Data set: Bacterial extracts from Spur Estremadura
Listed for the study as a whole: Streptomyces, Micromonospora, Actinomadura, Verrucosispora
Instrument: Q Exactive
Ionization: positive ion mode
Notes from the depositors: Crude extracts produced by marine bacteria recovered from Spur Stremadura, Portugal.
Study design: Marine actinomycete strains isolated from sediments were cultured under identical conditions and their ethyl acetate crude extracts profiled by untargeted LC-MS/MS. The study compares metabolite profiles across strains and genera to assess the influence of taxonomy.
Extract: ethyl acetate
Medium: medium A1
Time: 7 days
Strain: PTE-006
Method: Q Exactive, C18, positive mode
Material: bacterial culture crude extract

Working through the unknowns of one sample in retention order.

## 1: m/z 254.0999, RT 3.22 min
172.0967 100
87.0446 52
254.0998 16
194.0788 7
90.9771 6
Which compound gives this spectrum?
Main product ions: 194.0788 C8H13NNaO3+, 172.0967 C8H14NO3+, 87.0446 C4H7O2+. [M+Na]+ of C10H17NO5; best candidate, uncertain: 2-[acetyl(2-acetyloxyethyl)amino]ethyl acetate, CC(=O)OCCN(CCOC(C)=O)C(C)=O. Class: Carboxylic acids and derivatives.
Ranked candidates for C10H17NO5 [M+Na]+: 2-[acetyl(2-acetyloxyethyl)amino]ethyl acetate, CC(=O)OCCN(CCOC(C)=O)C(C)=O: 64% | not listed: 36%

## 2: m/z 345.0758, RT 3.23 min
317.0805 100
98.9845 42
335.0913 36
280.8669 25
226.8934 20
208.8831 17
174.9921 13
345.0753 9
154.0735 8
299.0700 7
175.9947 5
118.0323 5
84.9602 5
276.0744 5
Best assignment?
Mass differences fit CO to 317.0805. Ion formula probably C21H13O5+. A better scan would help confirm this. Some main peaks are unassigned, so the spectrum may be mixed.

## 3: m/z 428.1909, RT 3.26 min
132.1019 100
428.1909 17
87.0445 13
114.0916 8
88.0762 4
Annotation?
Ion formula probably C20H30NO9+.

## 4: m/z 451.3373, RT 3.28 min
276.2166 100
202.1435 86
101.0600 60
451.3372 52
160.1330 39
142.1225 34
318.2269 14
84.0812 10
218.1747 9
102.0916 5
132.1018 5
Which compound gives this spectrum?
Formula candidates: C22H47N2O7+ 0.74. If C22H47N2O7+: fragments: 276.2166 C14H30NO4+, 202.1435 C10H20NO3+, 101.0600 C5H9O2+.

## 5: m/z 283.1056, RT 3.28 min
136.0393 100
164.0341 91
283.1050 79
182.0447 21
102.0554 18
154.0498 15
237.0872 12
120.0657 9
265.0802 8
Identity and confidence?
Ion formula probably C14H16N2NaO3+. Another ion of the same compound would help confirm this.

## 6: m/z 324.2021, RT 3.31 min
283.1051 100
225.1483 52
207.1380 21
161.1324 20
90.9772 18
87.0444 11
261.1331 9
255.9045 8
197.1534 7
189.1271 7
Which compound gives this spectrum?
Fragments with one fitting formula: 87.0444 C4H7O2+.

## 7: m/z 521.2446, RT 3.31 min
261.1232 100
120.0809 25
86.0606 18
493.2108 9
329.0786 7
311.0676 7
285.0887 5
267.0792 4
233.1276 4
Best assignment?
The ion at 261.1232 would be the monomer if this is a proton-bound dimer. Fragments with one fitting formula: 120.0809 C8H10N+, 86.0606 C4H8NO+. Possible markers: 120.0809 (phenylalanine immonium).

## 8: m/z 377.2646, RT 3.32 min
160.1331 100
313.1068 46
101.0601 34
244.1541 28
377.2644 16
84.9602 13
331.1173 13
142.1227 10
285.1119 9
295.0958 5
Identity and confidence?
Fragments with one fitting formula: 142.1227 C8H16NO+, 101.0601 C5H9O2+.

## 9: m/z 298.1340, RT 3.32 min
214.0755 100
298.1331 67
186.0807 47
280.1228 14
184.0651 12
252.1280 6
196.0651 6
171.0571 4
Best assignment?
Mass differences fit H2O to 280.1228. Ion formula probably C12H20N5O2S+. Another ion of the same compound would help confirm this.

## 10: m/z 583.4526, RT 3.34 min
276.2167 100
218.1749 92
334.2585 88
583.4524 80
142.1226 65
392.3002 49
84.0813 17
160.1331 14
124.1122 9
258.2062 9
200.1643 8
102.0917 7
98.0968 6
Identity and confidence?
Fragments with one fitting formula: 142.1226 C8H16NO+, 124.1122 C8H14N+, 102.0917 C5H12NO+, 98.0968 C6H12N+, 84.0813 C5H10N+. Possible markers: 84.0813 (lysine or pipecolate immonium).

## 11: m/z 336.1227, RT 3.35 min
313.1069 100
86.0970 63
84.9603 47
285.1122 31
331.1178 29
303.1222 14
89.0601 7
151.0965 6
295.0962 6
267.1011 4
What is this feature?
Fragments with one fitting formula: 89.0601 C4H9O2+, 86.0970 C5H12N+. Possible markers: 86.0970 (leucine or isoleucine immonium).

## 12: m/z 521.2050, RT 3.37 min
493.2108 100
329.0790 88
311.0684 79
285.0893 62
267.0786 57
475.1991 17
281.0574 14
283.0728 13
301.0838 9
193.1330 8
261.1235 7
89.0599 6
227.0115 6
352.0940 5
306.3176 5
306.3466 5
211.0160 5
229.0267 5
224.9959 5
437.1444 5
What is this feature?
Mass differences fit CO to 493.2108, CH2O2 to 475.1991. Fragments with one fitting formula: 89.0599 C4H9O2+. Formula candidates: C26H34ClN2O7+ 0.10.

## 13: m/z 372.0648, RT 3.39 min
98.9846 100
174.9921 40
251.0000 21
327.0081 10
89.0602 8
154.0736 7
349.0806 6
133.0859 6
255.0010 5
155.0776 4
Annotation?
Mass differences fit C2H7N to 327.0081. Fragments with one fitting formula: 133.0859 C6H13O3+, 89.0602 C4H9O2+.

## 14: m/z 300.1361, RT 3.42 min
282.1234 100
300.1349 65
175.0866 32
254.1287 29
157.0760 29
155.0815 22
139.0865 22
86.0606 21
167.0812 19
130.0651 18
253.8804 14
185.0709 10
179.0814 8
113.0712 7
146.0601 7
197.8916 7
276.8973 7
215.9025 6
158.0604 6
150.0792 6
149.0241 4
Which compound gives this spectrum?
Fragments with one fitting formula: 157.0760 C10H9N2+, 155.0815 C7H11N2O2+, 139.0865 C7H11N2O+, 130.0651 C9H8N+, 113.0712 C5H9N2O+, 86.0606 C4H8NO+. Possible markers: 130.0651 (indole methylene).

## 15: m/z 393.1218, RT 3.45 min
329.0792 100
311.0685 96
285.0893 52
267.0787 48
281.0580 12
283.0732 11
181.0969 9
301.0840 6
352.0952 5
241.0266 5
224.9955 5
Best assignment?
Likely iron adduct ion: FeC18H27NO5+.

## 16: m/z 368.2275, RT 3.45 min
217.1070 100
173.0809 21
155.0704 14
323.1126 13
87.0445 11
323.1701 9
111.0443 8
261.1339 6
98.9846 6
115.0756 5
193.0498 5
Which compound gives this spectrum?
Ion formula probably C16H34NO8+. Another ion of the same compound would help confirm this. Some main peaks are unassigned, so the spectrum may be mixed.

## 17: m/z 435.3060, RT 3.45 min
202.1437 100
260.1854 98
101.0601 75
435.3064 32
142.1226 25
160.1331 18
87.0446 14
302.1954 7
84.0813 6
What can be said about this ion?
Fragments with one fitting formula: 142.1226 C8H16NO+, 101.0601 C5H9O2+, 87.0446 C4H7O2+, 84.0813 C5H10N+. Formula candidates: C21H43N2O7+ 0.77.

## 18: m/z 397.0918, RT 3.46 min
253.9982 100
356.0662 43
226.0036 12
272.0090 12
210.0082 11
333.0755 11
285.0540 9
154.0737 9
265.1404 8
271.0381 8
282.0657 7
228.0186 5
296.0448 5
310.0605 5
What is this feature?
Likely iron adduct ion: FeC17H25O7+.

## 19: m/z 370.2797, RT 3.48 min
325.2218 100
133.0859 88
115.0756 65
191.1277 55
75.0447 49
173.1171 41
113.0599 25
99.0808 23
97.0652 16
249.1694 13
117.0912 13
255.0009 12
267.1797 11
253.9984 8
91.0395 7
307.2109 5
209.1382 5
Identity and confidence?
Mass differences fit C2H7N to 325.2218. C17H40NO7+; most likely C17H36O7 as [M+NH4]+. No structure assigned.
